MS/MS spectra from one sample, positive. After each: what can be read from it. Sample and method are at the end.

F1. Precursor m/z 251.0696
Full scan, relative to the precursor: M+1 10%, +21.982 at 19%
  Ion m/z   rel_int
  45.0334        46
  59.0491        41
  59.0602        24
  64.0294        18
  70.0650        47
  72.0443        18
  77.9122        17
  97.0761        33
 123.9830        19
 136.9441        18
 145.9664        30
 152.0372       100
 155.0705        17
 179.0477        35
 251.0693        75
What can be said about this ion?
The ion is C8H15N2O5S+. A better scan would help confirm this. (p = 0.93). tR 9.4 min. Collision energy 35.
Peak assignments: 45.0334 C2H5O+; 59.0491 C3H7O+; 59.0602 C2H7N2+; 70.0650 C4H8N+; 72.0443 C3H6NO+; 97.0761 C5H9N2+; 145.9664 C4H2O4S+•; 152.0372 C4H10NO3S+ (C4H5NO2 lost); 155.0705 C8H11O3+ (H4N2O2S lost); 179.0477 C5H11N2O3S+ (C3H4O2 lost); 251.0693 C8H15N2O5S+ precursor

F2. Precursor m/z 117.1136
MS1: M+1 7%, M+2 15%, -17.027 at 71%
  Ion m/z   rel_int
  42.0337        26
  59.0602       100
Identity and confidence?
The ion is C4H13N4+. (p = 0.99). tR 9.5 min. Collision energy 35.
Peak assignments: 42.0337 C2H4N+ (C2H9N3 lost); 59.0602 C2H7N2+ (C2H6N2 lost)

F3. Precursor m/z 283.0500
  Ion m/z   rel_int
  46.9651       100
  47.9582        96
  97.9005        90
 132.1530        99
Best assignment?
Reads as inorganic or metal-containing ion. (p = 0.65). tR 8.7 min. Collision energy 35.

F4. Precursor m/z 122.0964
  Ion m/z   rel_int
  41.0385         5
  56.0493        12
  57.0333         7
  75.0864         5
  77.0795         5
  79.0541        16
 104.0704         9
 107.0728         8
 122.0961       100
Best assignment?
C8H12N+; most likely C8H11N as [M+H]+. No structure assigned. (p = 0.73) The spectrum may be mixed. tR 8.8 min. Collision energy 35.
Peak assignments: 41.0385 C3H5+ (C5H7N lost); 56.0493 C3H6N+ (C5H6 lost); 79.0541 C6H7+ (C2H5N lost); 107.0728 C7H9N+•; 122.0961 C8H12N+ precursor
Structure candidates for C8H11N [M+H]+, most likely first: 2,4,6-Trimethylpyridine, Cc1cc(C)nc(C)c1 0.25; not listed 0.75

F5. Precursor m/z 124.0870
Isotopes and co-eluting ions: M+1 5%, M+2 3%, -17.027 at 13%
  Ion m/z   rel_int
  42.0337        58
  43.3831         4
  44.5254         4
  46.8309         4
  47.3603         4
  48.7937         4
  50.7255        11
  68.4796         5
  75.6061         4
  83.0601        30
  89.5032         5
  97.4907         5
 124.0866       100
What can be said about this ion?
The ion is C6H10N3+. (p = 0.98). tR 9.2 min. Collision energy 35.
Peak assignments: 42.0337 C2H4N+ (C4H6N2 lost); 83.0601 C4H7N2+ (C2H3N lost); 124.0866 C6H10N3+ precursor

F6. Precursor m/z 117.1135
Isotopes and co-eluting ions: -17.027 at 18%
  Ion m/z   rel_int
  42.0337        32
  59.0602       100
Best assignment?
The ion is C4H13N4+. (p = 0.99). tR 8.8 min. Collision energy 35.
Peak assignments: 42.0337 C2H4N+ (C2H9N3 lost); 59.0602 C2H7N2+ (C2H6N2 lost)

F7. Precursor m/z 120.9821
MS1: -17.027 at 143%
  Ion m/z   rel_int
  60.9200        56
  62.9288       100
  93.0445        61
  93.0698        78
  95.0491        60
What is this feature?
Reads as inorganic or metal-containing ion. A better scan would help confirm this. (p = 0.78). tR 8.7 min. Collision energy 35.

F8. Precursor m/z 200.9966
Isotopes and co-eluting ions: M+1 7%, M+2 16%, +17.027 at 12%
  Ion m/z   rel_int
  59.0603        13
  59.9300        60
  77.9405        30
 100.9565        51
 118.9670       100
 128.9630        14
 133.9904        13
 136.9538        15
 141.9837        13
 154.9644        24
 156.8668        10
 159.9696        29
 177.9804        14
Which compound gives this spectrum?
Reads as inorganic or metal-containing ion. (p = 0.80). tR 9.6 min. Collision energy 35.

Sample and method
Species: Homo sapiens
Acquired on: Thermo Orbitrap Fusion Lumos Tribrid
This injection: method: HILIC positive mode; material: CAR-T cells; treatment: rapamycin (mTOR inhibitor); health: leukemia, short-term responder to CD19 CAR T therapy; outcome: Short term responders
Data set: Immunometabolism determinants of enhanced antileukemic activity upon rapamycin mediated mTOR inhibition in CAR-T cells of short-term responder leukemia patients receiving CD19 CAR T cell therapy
